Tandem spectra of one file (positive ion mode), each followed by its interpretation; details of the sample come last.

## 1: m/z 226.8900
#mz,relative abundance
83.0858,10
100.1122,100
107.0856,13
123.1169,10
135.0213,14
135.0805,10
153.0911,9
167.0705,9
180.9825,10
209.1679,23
Unassigned. Retention 0.7 min.

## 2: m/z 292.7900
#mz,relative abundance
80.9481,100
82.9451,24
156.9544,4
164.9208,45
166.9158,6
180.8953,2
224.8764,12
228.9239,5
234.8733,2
Reads as inorganic or metal-containing ion. Retention 0.6 min.

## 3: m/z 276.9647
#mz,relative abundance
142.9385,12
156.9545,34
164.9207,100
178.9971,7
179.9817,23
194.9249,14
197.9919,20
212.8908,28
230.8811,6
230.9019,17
Reads as inorganic or metal-containing ion. Retention 0.7 min.

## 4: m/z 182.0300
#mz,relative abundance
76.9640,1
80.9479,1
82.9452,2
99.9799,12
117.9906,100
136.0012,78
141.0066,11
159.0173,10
Formula candidates: C5H12NO2S2+ (score 0.13, explains 58%). Retention 0.6 min.

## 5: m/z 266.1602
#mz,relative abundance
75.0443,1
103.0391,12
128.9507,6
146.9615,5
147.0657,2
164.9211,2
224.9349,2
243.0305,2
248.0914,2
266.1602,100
Fragments with one fitting formula: 147.0657 C6H11O4+, 103.0391 C4H7O3+, 75.0443 C3H7O2+. Retention 0.7 min.

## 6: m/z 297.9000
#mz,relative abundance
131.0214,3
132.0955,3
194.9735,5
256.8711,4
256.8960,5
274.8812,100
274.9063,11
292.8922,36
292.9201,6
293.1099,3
Reads as inorganic or metal-containing ion. Retention 0.7 min.

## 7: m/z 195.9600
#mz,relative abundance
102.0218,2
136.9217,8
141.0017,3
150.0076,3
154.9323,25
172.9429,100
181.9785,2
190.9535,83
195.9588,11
Reads as inorganic or metal-containing ion. Retention 0.7 min.

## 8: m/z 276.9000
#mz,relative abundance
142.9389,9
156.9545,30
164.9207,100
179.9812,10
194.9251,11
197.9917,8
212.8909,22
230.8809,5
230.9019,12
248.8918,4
Reads as inorganic or metal-containing ion. Retention 0.7 min.

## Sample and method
Source given for the study: environmental samples
Instrument: Q Exactive
Study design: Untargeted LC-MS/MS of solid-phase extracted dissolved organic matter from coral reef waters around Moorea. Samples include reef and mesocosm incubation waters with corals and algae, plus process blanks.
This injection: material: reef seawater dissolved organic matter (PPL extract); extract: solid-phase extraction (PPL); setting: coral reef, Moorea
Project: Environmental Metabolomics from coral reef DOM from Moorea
